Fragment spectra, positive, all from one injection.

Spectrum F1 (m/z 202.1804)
81.0713 4
84.0814 13 (C5H10N+)
85.0644 12 (C5H9O+)
95.0856 2
102.0909 100 (C5H12NO+)
103.0950 4
118.0862 8 (C5H12NO2+)
123.0544 5
123.1180 3
124.0390 46
128.1081 3
131.0001 3
146.1187 4
202.1796 31 (C11H24NO2+ precursor)
Annotation?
Tentatively 4-Hydroxy-1-(2-hydroxyethyl)-2,2,6,6-tetramethylpiperidine, CC1(C)CC(O)CC(C)(C)N1CCO (C11H23NO2, [M+H]+). Confidence 0.61. RT 0.2 min.
Structure candidates for C11H23NO2 [M+H]+, most likely first: 4-Hydroxy-1-(2-hydroxyethyl)-2,2,6,6-tetramethylpiperidine, CC1(C)CC(O)CC(C)(C)N1CCO 0.61; not listed 0.39

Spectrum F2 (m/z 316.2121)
81.0682 4
85.0652 7 (C5H9O+)
99.0438 17 (C5H7O2+)
102.0917 13 (C5H12NO+)
115.0384 24 (C5H7O3+)
123.1165 7 (C9H15+)
126.0553 5 (C6H8NO2+)
144.0684 5
149.0619 8
159.0655 53 (C7H11O4+)
176.0919 21 (C7H14NO4+)
216.1234 100 (C10H18NO4+)
217.1268 11
316.2114 25 (C16H30NO5+ precursor)
What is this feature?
Tentatively COC(=O)CCC(=O)OCCN1C(C)(C)CC(O)CC1(C)C (C16H29NO5, [M+H]+). Confidence 0.53. RT 1.5 min.
Structure candidates for C16H29NO5 [M+H]+, most likely first: COC(=O)CCC(=O)OCCN1C(C)(C)CC(O)CC1(C)C 0.53; C=C(CC(=O)OC)OOCCN1C(C)(C)CC(O)CC1(C)C 0.06; COC(=O)CCC(=O)OCCN1C(C)(C)CCC(O)C1(C)C 0.03; not listed 0.38

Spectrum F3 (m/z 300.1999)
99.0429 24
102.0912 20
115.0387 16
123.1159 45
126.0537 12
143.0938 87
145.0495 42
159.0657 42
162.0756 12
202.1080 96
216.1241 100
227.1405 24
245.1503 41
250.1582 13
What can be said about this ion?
Small ions: 102.0912 C5H12NO+. Formula: undetermined. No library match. RT 2.6 min.

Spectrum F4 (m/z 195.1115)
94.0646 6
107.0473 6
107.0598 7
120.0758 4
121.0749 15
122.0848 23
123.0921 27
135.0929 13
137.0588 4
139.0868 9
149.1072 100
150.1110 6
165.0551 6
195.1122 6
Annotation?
Small ions: 149.1072 C9H13N2+, 139.0868 C7H11N2O+, 123.0921 C7H11N2+, 107.0598 C6H7N2+, 94.0646 C6H8N+. Formula: undetermined. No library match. RT 2.6 min.

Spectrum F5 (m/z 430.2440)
81.0699 3
84.0802 2
99.0438 5 (C5H7O2+)
102.0912 6 (C5H12NO+)
115.0388 12 (C5H7O3+)
123.1170 14 (C9H15+)
124.1188 2
159.0650 31 (C7H11O4+)
160.0689 3
176.0922 3
216.1232 100 (C10H18NO4+)
217.1262 11
242.1397 5
430.2440 10 (C21H36NO8+ precursor)
Which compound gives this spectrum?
[M+H]+ of C21H35NO8, probably COC(=O)CCC(=O)OCCN1C(C)(C)CC(OC(=O)CCC(=O)OC)CC1(C)C. Likely class: Carboxylic acids and derivatives. Confidence 0.78. RT 2.9 min.
Structure candidates for C21H35NO8 [M+H]+, most likely first: COC(=O)CCC(=O)OCCN1C(C)(C)CC(OC(=O)CCC(=O)OC)CC1(C)C 0.78; not listed 0.22

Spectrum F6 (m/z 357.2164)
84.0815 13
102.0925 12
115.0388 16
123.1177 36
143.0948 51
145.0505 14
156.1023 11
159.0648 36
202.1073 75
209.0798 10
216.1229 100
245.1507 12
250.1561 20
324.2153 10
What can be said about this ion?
Likely magnesium adduct ion: MgC17H34N2O2Cl+. Confidence 0.51. RT 2.9 min.

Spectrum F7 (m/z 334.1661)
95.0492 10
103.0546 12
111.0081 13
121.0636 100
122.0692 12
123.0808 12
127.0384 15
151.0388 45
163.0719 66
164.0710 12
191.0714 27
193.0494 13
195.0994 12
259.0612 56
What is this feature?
Ion formula probably C18H24NO5+. A better scan would help confirm this. RT 2.9 min.

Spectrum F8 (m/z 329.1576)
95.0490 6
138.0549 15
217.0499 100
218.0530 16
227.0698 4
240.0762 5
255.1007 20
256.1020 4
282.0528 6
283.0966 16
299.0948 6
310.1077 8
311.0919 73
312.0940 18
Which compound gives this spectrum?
Small ions: 138.0549 C7H8NO2+, 95.0490 C6H7O+. Formula: undetermined. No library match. RT 3.1 min.

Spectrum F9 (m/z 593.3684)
157.1014 7 (C12H13+)
181.0829 7
209.0457 33
253.1957 35 (C19H25+)
254.2008 8
271.2056 100 (C19H27O+)
272.2092 21
355.2633 18 (C24H35O2+)
413.3044 35 (C27H41O3+)
414.3098 12
426.2678 7
431.3173 20
432.3187 9
576.3674 9
Best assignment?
Likely formula C33H52O9 ([M+H]+, ion C33H53O9+). Confidence 0.89. RT 4.2 min.

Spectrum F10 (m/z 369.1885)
135.1170 14 (C10H15+)
149.1337 10
163.0405 11
191.1795 25 (C14H23+)
209.1899 100 (C14H25O+)
210.1941 14
237.1855 26 (C15H25O2+)
247.1692 10 (C16H23O2+)
255.1956 43 (C15H27O3+)
265.1808 10
279.1925 35 (C15H28NaO3+)
323.1841 14
351.1793 21
369.1900 88 (C17H30NaO7+ precursor)
Annotation?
[M+Na]+ of C17H30O7; a weak lead is 3-Hydroxytetradecane-1,3,4-tricarboxylate, CCCCCCCCCCC(C(=O)O)C(O)(CCC(=O)O)C(=O)O or something close to it. Confidence 0.57. RT 4.3 min.
Structure candidates for C17H30O7 [M+Na]+, most likely first: 3-Hydroxytetradecane-1,3,4-tricarboxylate, CCCCCCCCCCC(C(=O)O)C(O)(CCC(=O)O)C(=O)O 0.36; 2-hydroxytetradecane-1,2,3-tricarboxylic acid, CCCCCCCCCCCC(C(=O)O)C(O)(CC(=O)O)C(=O)O 0.12; not listed 0.52

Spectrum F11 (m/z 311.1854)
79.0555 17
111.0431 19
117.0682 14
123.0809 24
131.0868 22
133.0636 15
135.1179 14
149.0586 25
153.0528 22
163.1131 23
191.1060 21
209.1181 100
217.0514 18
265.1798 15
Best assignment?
Likely formula C17H26O5 ([M+H]+, ion C17H27O5+). RT 4.3 min.

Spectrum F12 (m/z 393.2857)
209.1282 4 (C11H17N2O2+)
275.1750 3
292.2021 9 (C16H26N3O2+)
293.1873 7
302.1873 12 (C19H26O3+•)
303.1877 2
376.2600 100 (C21H34N3O3+)
377.2619 22
378.2636 3
Annotation?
Tentatively CC(C)(C)C(=O)Nc1cc(NC(=O)C(C)(C)C)cc(NC(=O)C(C)(C)C)c1 (C21H33N3O3, [M+NH4]+). Likely class: Benzene and substituted derivatives. Confidence 0.67. RT 4.4 min.
Structure candidates for C21H33N3O3 [M+NH4]+, most likely first: CC(C)(C)C(=O)Nc1cc(NC(=O)C(C)(C)C)cc(NC(=O)C(C)(C)C)c1 0.67; N-[3,5-bis(2-methylbutanoylamino)phenyl]-2-methylbutanamide, CCC(C)C(=O)Nc1cc(NC(=O)C(C)CC)cc(NC(=O)C(C)CC)c1 0.05; not listed 0.28

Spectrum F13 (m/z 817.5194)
100.1120 51 (C6H14N+)
156.1009 7 (C8H14NO2+)
227.1765 10
256.1657 100 (C12H22N3O3+)
257.1685 12
383.2660 21
384.2672 7
407.2671 9 (C22H31N8+)
435.2607 28
562.3606 38 (C29H48N5O6+)
563.3619 17
690.4194 32
691.4222 15
817.5165 60 (C41H69N8O9+ precursor)
Identity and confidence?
Ion formula probably C41H69N8O9+. Confidence 0.66. RT 4.7 min.

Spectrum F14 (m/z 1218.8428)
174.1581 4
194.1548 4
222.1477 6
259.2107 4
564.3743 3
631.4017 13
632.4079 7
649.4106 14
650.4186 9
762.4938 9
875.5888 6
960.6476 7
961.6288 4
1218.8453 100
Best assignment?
[M+H]+ of C62H111N11O13; probably Leucinostatin A, CCC(=O)CC(O)CC(C)CC(NC(=O)C1CC(C)CN1C(=O)C=CC(C)CC)C(=O)NC(C(=O)NC(C)(C)C(=O)NC(CC(C)C)C(=O)NC(CC(C)C)C(=O)NC(C)(C)C(=O)NC(C)(C)C(=O)NCCC(=O)NC(C)CN(C)C)C(O)C(C)C or a near isomer. Confidence 0.70. RT 4.9 min.
Structure candidates for C62H111N11O13 [M+H]+, most likely first: Leucinostatin A, CCC(=O)CC(O)CC(C)CC(NC(=O)C1CC(C)CN1C(=O)C=CC(C)CC)C(=O)NC(C(=O)NC(C)(C)C(=O)NC(CC(C)C)C(=O)NC(CC(C)C)C(=O)NC(C)(C)C(=O)NC(C)(C)C(=O)NCCC(=O)NC(C)CN(C)C)C(O)C(C)C 0.70; not listed 0.30

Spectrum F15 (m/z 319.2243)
109.0646 5 (C7H9O+)
123.1157 13 (C9H15+)
137.0589 100 (C8H9O2+)
138.0612 13
163.0385 5 (C9H7O3+)
163.0740 6
165.0547 63 (C9H9O3+)
166.0578 9
177.0537 4 (C10H9O3+)
181.0470 7
193.0505 7
225.0896 5
282.3135 5
319.2257 6 (C20H31O3+ precursor)
Best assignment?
Ion formula probably C20H31O3+. Confidence 0.76. RT 5.0 min.

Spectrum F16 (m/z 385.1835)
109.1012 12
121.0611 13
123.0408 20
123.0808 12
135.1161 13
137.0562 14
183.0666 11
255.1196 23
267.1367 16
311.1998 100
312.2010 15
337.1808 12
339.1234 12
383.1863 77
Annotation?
Small ions: 135.1161 C10H15+, 123.0808 C8H11O+, 109.1012 C8H13+. Formula: undetermined. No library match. RT 5.1 min.

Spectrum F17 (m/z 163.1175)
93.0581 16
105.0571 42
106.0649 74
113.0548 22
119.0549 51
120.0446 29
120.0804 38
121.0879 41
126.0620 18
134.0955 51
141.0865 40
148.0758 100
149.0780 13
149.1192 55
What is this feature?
Formula: undetermined. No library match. RT 5.2 min.

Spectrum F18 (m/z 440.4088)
95.0848 20 (C7H11+)
102.0912 13
123.0402 16
123.0809 19 (C8H11O+)
165.0509 16
193.0793 13
209.0773 15
237.1083 25
251.1244 15
283.2625 77 (C18H35O2+)
300.2894 29 (C18H38NO2+)
340.3219 100 (C21H42NO2+)
341.3280 24
440.4107 51 (C27H54NO3+ precursor)
What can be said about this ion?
Ion formula probably C27H54NO3+. A better scan would help confirm this. Confidence 0.79. RT 5.3 min.

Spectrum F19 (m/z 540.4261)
81.0697 2
102.0910 11 (C5H12NO+)
123.1164 15 (C9H15+)
283.2629 36 (C18H35O2+)
284.2673 7
300.2895 3
340.3213 100 (C21H42NO2+)
341.3247 22
342.3279 3
366.3373 6 (C23H44NO2+)
540.4270 21 (C31H58NO6+ precursor)
Which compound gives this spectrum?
Likely formula C31H57NO6 ([M+H]+, ion C31H58NO6+). Confidence 0.81. RT 5.3 min.
Structure candidates for C31H57NO6 [M+H]+, most likely first: CCCCCCCCCCCCCCCC(=O)OCCN1C(C)(C)CC(OC(=O)CCC(=O)O)CC1(C)C (in silico) 0.23; not listed 0.77

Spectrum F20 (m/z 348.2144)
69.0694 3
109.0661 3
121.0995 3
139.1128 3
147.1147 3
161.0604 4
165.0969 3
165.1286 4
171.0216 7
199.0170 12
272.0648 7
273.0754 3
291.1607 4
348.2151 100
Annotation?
The ion is C18H31NNaO4+. Another ion of the same compound would help confirm this. RT 5.3 min.

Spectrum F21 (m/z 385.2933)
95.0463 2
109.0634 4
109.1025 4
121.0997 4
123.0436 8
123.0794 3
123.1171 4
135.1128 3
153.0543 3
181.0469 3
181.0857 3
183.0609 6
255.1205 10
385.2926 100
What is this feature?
Small ions: 153.0543 C8H9O3+, 135.1128 C5H15N2O2+, 123.1171 C9H15+. Formula: undetermined. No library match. RT 5.6 min.

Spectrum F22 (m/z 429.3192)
91.0547 7 (C7H7+)
97.0639 5 (C6H9O+)
107.0837 11
123.0424 5
123.0807 11 (C8H11O+)
135.1167 7 (C10H15+)
137.0953 6 (C9H13O+)
145.1009 7 (C11H13+)
147.1143 7
159.1155 6
181.0851 6
209.0774 9
427.2950 5
429.3190 100 (C22H46NaO6+ precursor)
Best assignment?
Ion formula probably C22H46NaO6+. Confidence 0.53. RT 5.6 min.

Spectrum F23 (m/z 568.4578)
102.0917 7 (C5H12NO+)
123.1172 16 (C9H15+)
124.1203 2
311.2951 23 (C20H39O2+)
312.2989 6
328.3226 3
368.3534 100 (C23H46NO2+)
369.3568 25
370.3594 3
394.3696 5
418.9012 2
568.4578 28 (C33H62NO6+ precursor)
Best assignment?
Likely formula C33H61NO6 ([M+H]+, ion C33H62NO6+). Confidence 0.85. RT 5.6 min.
Structure candidates for C33H61NO6 [M+H]+, most likely first: CCCCCCCCCCCCCCCCCC(=O)OCCN1C(C)(C)CC(OC(=O)CCC(=O)O)CC1(C)C (in silico) 0.21; not listed 0.79

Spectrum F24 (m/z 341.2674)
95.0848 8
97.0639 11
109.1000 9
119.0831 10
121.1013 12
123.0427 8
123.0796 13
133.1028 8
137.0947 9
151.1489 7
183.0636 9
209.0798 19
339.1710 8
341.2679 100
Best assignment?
Ion formula probably C20H37O4+. A better scan would help confirm this. RT 5.6 min.

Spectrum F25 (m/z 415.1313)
123.1162 8 (C9H15+)
195.0215 7 (C10H8ClO2+)
289.0628 4 (C16H14ClO3+)
301.0625 5 (C17H14ClO3+)
303.1150 5 (C18H20ClO2+)
317.1299 4 (C19H22ClO2+)
345.1260 100 (C20H22ClO3+)
346.1289 25
347.1233 30
373.1211 16 (C21H22ClO4+)
375.1186 5
387.1370 6 (C22H24ClO4+)
400.1089 6
415.1308 24 (C23H24ClO5+ precursor)
Annotation?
Likely formula C23H23ClO5 ([M+H]+, ion C23H24ClO5+). Confidence 0.80. RT 5.7 min.
Structure candidates for C23H23ClO5 [M+H]+, most likely first: CCC(C)C=C(C)C=CC1=CC2=C(Cl)C3=C(C(C)=O)C(=O)OC3(C)C(=O)C2=CO1 0.18; Rubrorotiorin, CCC(C)C=C(C)C=CC1=CC2=C(Cl)C(=O)C3(C)OC(=O)C(C(C)=O)=C3C2=CO1 0.18; not listed 0.64

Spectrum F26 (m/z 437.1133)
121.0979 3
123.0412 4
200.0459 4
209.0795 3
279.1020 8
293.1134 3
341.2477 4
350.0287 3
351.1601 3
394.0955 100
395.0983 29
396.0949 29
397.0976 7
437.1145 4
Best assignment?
Ion formula probably C23H23ClNaO5+. Another ion of the same compound would help confirm this. RT 5.7 min.

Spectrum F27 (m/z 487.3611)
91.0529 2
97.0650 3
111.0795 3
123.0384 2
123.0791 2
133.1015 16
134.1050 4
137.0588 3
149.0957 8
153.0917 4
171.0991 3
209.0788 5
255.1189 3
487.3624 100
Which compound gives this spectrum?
Small ions: 149.0957 C10H13O+, 133.1015 C10H13+, 97.0650 C6H9O+. Formula: undetermined. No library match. RT 5.7 min.

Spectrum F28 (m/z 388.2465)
121.1029 5
148.1117 10 (C10H14N+)
149.0957 7 (C10H13O+)
166.1234 6 (C10H16NO+)
167.1083 5
176.1071 18 (C11H14NO+)
194.1179 13 (C11H16NO2+)
195.1193 5
216.0997 6 (C11H15NNaO2+)
276.1214 37 (C13H19NNaO4+)
277.1269 3
328.2245 8 (C19H31NNaO2+)
333.2763 4
388.2468 100 (C21H35NNaO4+ precursor)
Identity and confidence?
Ion formula probably C21H35NNaO4+. Another ion of the same compound would help confirm this. Confidence 0.89. RT 5.7 min.

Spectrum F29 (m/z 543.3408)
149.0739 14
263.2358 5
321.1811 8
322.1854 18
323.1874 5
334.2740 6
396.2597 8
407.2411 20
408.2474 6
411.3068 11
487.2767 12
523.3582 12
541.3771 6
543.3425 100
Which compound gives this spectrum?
Precursor loses C4H8 to 487.2767. Formula: undetermined. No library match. RT 5.8 min.

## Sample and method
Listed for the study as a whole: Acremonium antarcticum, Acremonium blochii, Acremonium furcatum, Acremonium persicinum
MS platform: impact HD
Preparation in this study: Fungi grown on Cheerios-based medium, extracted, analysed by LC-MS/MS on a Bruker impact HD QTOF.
Medium: Cheerios-based medium
Method: LC-MS/MS, Bruker impact HD
Data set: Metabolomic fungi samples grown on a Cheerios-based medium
